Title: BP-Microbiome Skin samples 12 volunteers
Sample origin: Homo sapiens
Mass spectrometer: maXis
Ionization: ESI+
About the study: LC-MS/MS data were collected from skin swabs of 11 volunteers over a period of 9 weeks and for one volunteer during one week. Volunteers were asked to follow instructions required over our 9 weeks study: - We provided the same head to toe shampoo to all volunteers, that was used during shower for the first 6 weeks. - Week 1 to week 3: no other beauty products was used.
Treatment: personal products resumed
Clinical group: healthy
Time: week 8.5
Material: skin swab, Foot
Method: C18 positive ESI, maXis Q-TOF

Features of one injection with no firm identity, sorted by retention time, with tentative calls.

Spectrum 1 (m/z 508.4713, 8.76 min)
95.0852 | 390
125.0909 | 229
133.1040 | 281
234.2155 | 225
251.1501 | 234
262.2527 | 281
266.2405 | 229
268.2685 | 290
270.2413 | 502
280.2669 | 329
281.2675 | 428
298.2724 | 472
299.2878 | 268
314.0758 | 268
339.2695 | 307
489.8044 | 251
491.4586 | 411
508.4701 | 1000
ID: Tentative composition C32H62NO3+. This scan alone may not settle the call. Much of the strong signal is not assigned to this ion.

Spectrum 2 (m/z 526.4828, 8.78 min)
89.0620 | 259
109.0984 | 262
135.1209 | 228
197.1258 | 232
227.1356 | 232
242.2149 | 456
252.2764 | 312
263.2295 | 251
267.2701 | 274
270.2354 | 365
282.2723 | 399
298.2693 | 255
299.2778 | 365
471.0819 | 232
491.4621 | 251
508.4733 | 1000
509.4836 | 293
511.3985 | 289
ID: Tentative composition C32H64NO4+. Much of the strong signal is not assigned to this ion.

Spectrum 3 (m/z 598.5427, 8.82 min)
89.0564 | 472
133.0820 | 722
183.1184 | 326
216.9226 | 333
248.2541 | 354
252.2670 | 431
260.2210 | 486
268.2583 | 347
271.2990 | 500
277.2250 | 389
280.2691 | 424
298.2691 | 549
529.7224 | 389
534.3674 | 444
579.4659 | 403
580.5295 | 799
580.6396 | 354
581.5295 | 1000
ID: Tentative composition C36H72NO5+. This scan alone may not settle the call. Much of the strong signal is not assigned to this ion.

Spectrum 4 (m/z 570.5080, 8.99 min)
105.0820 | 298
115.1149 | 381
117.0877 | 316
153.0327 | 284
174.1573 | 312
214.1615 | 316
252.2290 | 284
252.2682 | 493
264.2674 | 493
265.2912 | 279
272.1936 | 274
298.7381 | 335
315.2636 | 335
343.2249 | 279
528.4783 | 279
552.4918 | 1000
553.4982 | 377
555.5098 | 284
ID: Tentative composition C34H68NO5+. Much of the strong signal is not assigned to this ion.

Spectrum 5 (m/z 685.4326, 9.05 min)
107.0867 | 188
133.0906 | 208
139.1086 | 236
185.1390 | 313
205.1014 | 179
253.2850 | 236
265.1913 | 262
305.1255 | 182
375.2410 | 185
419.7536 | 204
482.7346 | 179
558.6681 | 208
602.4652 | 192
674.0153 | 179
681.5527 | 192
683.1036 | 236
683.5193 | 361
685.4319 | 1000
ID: Tentative composition C42H63NaO4P+. Another ion of the same compound would help confirm this. Much of the strong signal is not assigned to this ion.

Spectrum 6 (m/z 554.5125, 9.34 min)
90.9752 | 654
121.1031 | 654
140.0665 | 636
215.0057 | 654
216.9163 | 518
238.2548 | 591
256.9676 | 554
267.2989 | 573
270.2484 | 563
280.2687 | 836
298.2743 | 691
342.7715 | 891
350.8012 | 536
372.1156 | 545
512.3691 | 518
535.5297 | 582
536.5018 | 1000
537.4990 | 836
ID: Tentative composition C34H68NO4+. Much of the strong signal is not assigned to this ion.

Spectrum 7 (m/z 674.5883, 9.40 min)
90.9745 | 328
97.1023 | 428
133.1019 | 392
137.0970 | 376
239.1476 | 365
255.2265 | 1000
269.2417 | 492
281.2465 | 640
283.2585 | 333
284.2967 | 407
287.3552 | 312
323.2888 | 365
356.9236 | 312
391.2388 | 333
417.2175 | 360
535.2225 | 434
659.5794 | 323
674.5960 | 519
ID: Small ions: 137.0970 C9H13O+, 133.1019 C10H13+, 97.1023 C7H13+.

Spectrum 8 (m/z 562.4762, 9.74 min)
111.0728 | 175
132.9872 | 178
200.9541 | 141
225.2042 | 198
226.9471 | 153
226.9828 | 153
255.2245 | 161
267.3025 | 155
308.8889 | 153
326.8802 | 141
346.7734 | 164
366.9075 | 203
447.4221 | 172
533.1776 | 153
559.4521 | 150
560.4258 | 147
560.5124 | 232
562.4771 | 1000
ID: Composition C33H65NNaO4+; not identified further. Another ion of the same compound would help confirm this. Much of the strong signal is not assigned to this ion.

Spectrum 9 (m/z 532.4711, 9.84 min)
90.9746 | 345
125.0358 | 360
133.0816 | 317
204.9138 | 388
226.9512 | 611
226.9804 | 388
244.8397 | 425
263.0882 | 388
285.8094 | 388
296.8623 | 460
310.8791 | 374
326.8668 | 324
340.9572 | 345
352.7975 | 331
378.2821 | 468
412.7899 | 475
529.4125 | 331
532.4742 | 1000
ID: Tentative composition C32H63NNaO3+. Another ion of the same compound would help confirm this. Much of the strong signal is not assigned to this ion.
